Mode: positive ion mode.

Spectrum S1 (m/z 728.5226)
79.0545 (91, C6H7+), 81.0701 (449, C6H9+), 83.0857 (89, C6H11+), 91.0543 (59, C7H7+), 93.0700 (130, C7H9+), 95.0856 (397, C7H11+), 107.0856 (93, C8H11+), 109.1013 (179, C8H13+), 121.1012 (107, C9H13+), 123.1168 (107, C9H15+), 133.1012 (70, C10H13+), 135.1169 (66, C10H15+), 169.0262 (118, C4H10O5P+), 184.0735 (79, C5H15NO4P+), 263.2368 (86, C18H31O+), 599.5039 (999, C39H67O4+), 600.5071 (540), 601.5157 (191, C39H69O4+)
Annotation: Likely CCCCCC=CCC=CCCCCCCCC(=O)OCC(COP(=O)(O)OC)OC(=O)CCCCCCCC=CCC=CCCCCC or a close isomer (C40H71O8P, [M+NH4]+). Observed at 320 s.
Structure candidates for C40H71O8P [M+NH4]+, most likely first: CCCCCC=CCC=CCCCCCCCC(=O)OCC(COP(=O)(O)OC)OC(=O)CCCCCCCC=CCC=CCCCCC 0.72; CCC=CCC=CCC=CCCCCCCCCCC(=O)OC(COC(=O)CCCCCCCC=CCCCCCC)COP(=O)(O)OC 0.03; not listed 0.25

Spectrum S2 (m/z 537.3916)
81.0701 (60, C6H9+), 93.0701 (54, C7H9+), 95.0857 (83, C7H11+), 97.1021 (36, C7H13+), 109.1014 (52, C8H13+), 121.1013 (64, C9H13+), 135.1170 (61, C10H15+), 165.0910 (64, C10H13O2+), 225.1123 (98, C12H17O4+), 247.2416 (73, C18H31+), 248.2496 (30), 265.2526 (133, C18H33O+), 266.2556 (48), 281.2996 (33), 282.2837 (121), 339.2893 (142, C21H39O3+), 340.2924 (49), 537.3948 (999, C35H53O4+ (precursor))
Annotation: Best ion formula, uncertain: C35H53O4+. This scan alone may not settle the call. Observed at 321 s.

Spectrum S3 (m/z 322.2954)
81.0701 (88, C6H9+), 83.0864 (45, C6H11+), 85.1014 (149, C6H13+), 89.0598 (913), 90.0632 (62), 95.0856 (81, C7H11+), 97.1013 (73, C7H13+), 107.0713 (56, C4H11O3+), 107.0856 (57, C8H11+), 109.1014 (99, C8H13+), 121.1012 (68, C9H13+), 133.0860 (206), 135.1183 (51), 151.0967 (999, C6H15O4+), 152.1000 (100), 247.2452 (53), 265.2571 (46), 305.2696 (88, C17H37O4+ loss of NH3)
Annotation: Tentatively 2-[2-(2-undecoxyethoxy)ethoxy]ethanol, CCCCCCCCCCCOCCOCCOCCO or a related isomer (C17H36O4, [M+NH4]+). Observed at 323 s.
Structure candidates for C17H36O4 [M+NH4]+, most likely first: 2-[2-(2-undecoxyethoxy)ethoxy]ethanol, CCCCCCCCCCCOCCOCCOCCO 0.66; 2-[2-[2-(9-methyldecoxy)ethoxy]ethoxy]ethanol, CC(C)CCCCCCCCOCCOCCOCCO 0.07; not listed 0.27

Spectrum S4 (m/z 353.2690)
79.0545 (208, C6H7+), 81.0701 (734, C6H9+), 93.0700 (401, C7H9+), 95.0856 (701, C7H11+), 107.0856 (327, C8H11+), 109.1013 (610, C8H13+), 119.0856 (215, C9H11+), 121.1013 (399, C9H13+), 123.1168 (299, C9H15+), 135.1169 (366, C10H15+), 137.0961 (208, C9H13O+), 149.1326 (306, C11H17+), 163.1482 (192, C12H19+), 173.1325 (256, C13H17+), 243.2107 (352, C18H27+), 261.2211 (999, C18H29O+ loss of C3H8O3), 262.2246 (278), 353.2683 (361, C21H37O4+ (precursor))
Annotation: Tentatively the lipid MG 18:3 (C21H36O4, [M+H]+). Observed at 323 s.

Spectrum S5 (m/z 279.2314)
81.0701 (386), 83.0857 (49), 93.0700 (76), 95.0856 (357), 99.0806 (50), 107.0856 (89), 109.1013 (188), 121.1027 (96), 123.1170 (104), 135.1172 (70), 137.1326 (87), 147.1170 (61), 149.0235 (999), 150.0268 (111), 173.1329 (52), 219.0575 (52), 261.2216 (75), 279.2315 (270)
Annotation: Composition C18H31O2+; not identified further. Observed at 323 s.

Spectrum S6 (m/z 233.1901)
110.0724 (6), 124.0885 (21), 151.1000 (10), 179.1088 (11), 217.1591 (101, C15H21O+ loss of CH4), 218.1626 (27), 233.1902 (999, C16H25O+ (precursor))
Annotation: Best ion formula, uncertain: C16H25O+. Observed at 324 s.
Structure candidates for C16H24O [M+H]+, most likely first: 1-(3,5-ditert-butylphenyl)ethanone, CC(=O)c1cc(C(C)(C)C)cc(C(C)(C)C)c1 0.16; not listed 0.84

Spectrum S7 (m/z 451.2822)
81.0701 (133, C6H9+), 83.0858 (139, C6H11+), 93.0700 (53, C7H9+), 95.0857 (150, C7H11+), 97.1013 (102, C7H13+), 107.0856 (48, C8H11+), 109.1013 (77, C8H13+), 111.1170 (34), 112.9999 (276, CH6O4P+), 121.1013 (110, C9H13+), 123.1171 (32), 135.1169 (86, C10H15+), 149.1327 (37), 169.0263 (455, C4H10O5P+), 265.2528 (33), 339.2899 (999, C21H39O3+), 340.2933 (286), 447.3473 (36)
Annotation: Tentatively CCCCCCCCC=CCCCCCCCC(=O)OCC(O)COP(=O)(O)OC or a related isomer (C22H43O7P, [M+H]+). Observed at 328 s.
Structure candidates for C22H43O7P [M+H]+, most likely first: CCCCCCCCC=CCCCCCCCC(=O)OCC(O)COP(=O)(O)OC 0.63; CCCCCCCCC=CCCCCCCCC(=O)OC(CO)COP(=O)(O)OC 0.08; not listed 0.29

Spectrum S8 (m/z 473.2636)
81.0701 (80, C6H9+), 83.0858 (91, C6H11+), 93.0699 (41, C7H9+), 95.0857 (92, C7H11+), 97.1013 (60, C7H13+), 107.0856 (41, C8H11+), 109.1014 (59, C8H13+), 121.1013 (55, C9H13+), 123.1168 (28), 134.9819 (999, CH5NaO4P+), 135.1171 (65, C10H15+), 149.1326 (28), 177.0545 (73, C10H9O3+), 216.1600 (41), 300.2898 (31), 339.2900 (391, C21H39O3+), 340.2936 (112), 361.2711 (51, C21H38NaO3+)
Annotation: Tentatively CCCCCCCCC=CCCCCCCCC(=O)OCC(O)COP(=O)(O)OC or a related isomer (C22H43O7P, [M+Na]+). Class: Glycerophospholipids. Observed at 328 s.
Structure candidates for C22H43O7P [M+Na]+, most likely first: CCCCCCCCC=CCCCCCCCC(=O)OCC(O)COP(=O)(O)OC 0.36; CCCCCCCCC=CCCCCCCCC(=O)OC(CO)COP(=O)(O)OC 0.16; not listed 0.48

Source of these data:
Sample origin: Zea mays
Instrument: Q-Exactive
Preparation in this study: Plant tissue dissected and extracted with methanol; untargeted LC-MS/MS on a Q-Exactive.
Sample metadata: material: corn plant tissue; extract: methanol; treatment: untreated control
Study: Corn-Bacillus Interaction V
Accession: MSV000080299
